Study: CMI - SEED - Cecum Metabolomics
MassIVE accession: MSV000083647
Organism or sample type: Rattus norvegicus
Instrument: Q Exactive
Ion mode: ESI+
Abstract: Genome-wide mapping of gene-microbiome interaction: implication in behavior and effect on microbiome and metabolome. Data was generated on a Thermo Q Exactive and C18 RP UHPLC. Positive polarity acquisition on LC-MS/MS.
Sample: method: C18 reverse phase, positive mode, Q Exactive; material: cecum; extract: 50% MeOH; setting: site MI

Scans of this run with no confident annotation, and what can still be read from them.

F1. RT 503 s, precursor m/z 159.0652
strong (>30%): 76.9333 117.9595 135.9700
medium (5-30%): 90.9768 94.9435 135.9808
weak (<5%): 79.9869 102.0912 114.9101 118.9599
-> Likely inorganic or metal-containing ion. Estimated probability 0.80.

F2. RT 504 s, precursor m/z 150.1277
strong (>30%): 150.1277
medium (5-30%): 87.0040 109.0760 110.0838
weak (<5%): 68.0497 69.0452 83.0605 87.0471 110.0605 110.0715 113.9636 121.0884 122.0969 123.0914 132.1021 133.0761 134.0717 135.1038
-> Composition C10H16N+; not identified further.

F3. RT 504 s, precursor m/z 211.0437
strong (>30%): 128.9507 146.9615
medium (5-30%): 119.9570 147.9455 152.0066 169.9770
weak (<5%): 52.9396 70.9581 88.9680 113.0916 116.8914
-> Likely inorganic or metal-containing ion. Estimated probability 0.80.

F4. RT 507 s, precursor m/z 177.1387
strong (>30%): 134.0965 [C9H12N+ (C2H5N lost)] 177.1382 [precursor]
medium (5-30%): 119.0490 153.9366
weak (<5%): 58.0655 [C3H8N+] 66.0568 70.9419 88.0214 94.8992 111.9682 113.9709 133.0368 135.0658 135.0910 [C8H11N2+ (C3H6 lost)] 136.0864 160.1128
-> Ion formula probably C11H17N2+. Estimated probability 0.62.
Structure candidates for C11H16N2 [M+H]+, most likely first: 1-(3-Methylphenyl)piperazine, Cc1cccc(N2CCNCC2)c1, p=0.11; not listed, p=0.89

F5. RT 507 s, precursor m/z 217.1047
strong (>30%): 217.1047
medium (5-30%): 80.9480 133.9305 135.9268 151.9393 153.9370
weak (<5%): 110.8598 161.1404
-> Likely inorganic or metal-containing ion. Estimated probability 0.80.

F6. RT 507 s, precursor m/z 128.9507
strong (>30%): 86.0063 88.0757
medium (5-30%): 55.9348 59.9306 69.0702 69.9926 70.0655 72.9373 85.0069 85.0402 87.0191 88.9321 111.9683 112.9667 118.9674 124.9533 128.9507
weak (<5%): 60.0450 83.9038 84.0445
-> Likely inorganic or metal-containing ion. This scan alone may not settle the call. Estimated probability 0.78.

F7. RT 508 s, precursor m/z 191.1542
strong (>30%): 148.1121 [C10H14N+ (C2H5N lost)] 191.1539 [precursor]
medium (5-30%): 149.0827 150.0658 174.1281 [C12H16N+ (NH3 lost)]
weak (<5%): 74.0955 108.0563 117.8379 149.0718 178.7823
-> Likely formula C12H18N2 ([M+H]+, ion C12H19N2+). This scan alone may not settle the call. Estimated probability 0.84.

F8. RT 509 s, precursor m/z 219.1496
strong (>30%): 219.1489 [precursor]
medium (5-30%): 132.1664 137.9228 148.1122 [C10H14N+ (C3H5NO lost)] 154.9748 155.9337 174.1274 [C12H16N+ (CH3NO lost)] 176.1430 [C12H18N+ (HNCO lost)]
weak (<5%): 148.9397 172.8137
-> Ion formula probably C13H19N2O+. Estimated probability 0.78.

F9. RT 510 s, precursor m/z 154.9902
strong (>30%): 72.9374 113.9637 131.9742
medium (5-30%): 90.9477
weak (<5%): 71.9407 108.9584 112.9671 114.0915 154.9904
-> Likely inorganic or metal-containing ion. Estimated probability 0.80.

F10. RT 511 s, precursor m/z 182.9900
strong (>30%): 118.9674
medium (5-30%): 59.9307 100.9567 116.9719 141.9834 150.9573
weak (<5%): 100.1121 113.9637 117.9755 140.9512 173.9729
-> Likely inorganic or metal-containing ion. Estimated probability 0.80.

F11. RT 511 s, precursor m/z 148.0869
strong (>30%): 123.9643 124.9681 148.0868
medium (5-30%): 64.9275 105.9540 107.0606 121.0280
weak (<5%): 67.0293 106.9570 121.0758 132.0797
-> Ion formula probably C8H10N3+.

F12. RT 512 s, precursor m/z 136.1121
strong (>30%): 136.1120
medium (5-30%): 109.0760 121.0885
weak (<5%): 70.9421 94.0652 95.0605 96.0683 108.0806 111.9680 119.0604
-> Composition C9H14N+; not identified further.

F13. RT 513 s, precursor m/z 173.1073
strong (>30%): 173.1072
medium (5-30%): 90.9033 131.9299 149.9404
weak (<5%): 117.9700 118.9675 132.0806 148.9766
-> Likely inorganic or metal-containing ion. Estimated probability 0.80.

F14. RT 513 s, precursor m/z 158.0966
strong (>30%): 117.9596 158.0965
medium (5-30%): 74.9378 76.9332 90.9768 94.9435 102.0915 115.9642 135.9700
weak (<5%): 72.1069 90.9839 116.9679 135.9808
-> Likely inorganic or metal-containing ion. Estimated probability 0.80.

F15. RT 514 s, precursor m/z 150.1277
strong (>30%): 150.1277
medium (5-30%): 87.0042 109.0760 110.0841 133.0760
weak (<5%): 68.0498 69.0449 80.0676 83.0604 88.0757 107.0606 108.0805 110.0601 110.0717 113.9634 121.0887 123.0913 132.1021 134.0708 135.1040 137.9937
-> Composition C10H16N+; not identified further.

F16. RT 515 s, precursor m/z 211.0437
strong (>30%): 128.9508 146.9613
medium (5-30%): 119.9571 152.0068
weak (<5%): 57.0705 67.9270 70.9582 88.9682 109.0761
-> Likely inorganic or metal-containing ion. Estimated probability 0.80.

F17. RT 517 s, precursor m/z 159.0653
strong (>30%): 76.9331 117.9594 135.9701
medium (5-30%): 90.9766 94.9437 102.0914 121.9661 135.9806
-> Likely inorganic or metal-containing ion. Estimated probability 0.80.

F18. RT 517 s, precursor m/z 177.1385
strong (>30%): 134.0963 [C9H12N+ (C2H5N lost)] 177.1382 [precursor]
medium (5-30%): 119.0496 153.9362
weak (<5%): 58.0655 [C3H8N+] 70.9419 88.0211 91.0542 111.9678 119.0593 121.1012 [C9H13+ (C2H4N2 lost)] 134.0710 136.0866 137.0814 137.0934 160.0870
-> Ion formula probably C11H17N2+. Estimated probability 0.62.
Structure candidates for C11H16N2 [M+H]+, most likely first: 1-(3-Methylphenyl)piperazine, Cc1cccc(N2CCNCC2)c1, p=0.11; not listed, p=0.89

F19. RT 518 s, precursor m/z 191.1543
strong (>30%): 148.1120 [C10H14N+ (C2H5N lost)] 191.1539 [precursor]
medium (5-30%): 133.0758 [C8H9N2+ (C4H10 lost)] 149.0234 149.0822 150.1029 174.1279 [C12H16N+ (NH3 lost)]
weak (<5%): 108.0567 133.0657 150.0266 163.1232 [C10H15N2+ (C2H4 lost)] 173.0813
-> Likely formula C12H18N2 ([M+H]+, ion C12H19N2+). This scan alone may not settle the call. Estimated probability 0.81.

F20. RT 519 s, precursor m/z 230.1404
strong (>30%): 230.1409 [precursor]
medium (5-30%): 112.1337 148.0865 [C8H10N3+ (C4H6N2 lost)]
-> Ion formula probably C12H16N5+. This scan alone may not settle the call. Estimated probability 0.67.

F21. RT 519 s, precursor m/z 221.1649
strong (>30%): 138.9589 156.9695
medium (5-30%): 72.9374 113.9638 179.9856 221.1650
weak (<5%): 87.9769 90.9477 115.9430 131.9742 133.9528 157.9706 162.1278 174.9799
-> Likely inorganic or metal-containing ion. Estimated probability 0.80.

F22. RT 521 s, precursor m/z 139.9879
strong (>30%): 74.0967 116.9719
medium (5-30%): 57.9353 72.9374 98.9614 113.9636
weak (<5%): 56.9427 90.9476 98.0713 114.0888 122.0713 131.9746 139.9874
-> Likely inorganic or metal-containing ion. This scan alone may not settle the call. Estimated probability 0.78.
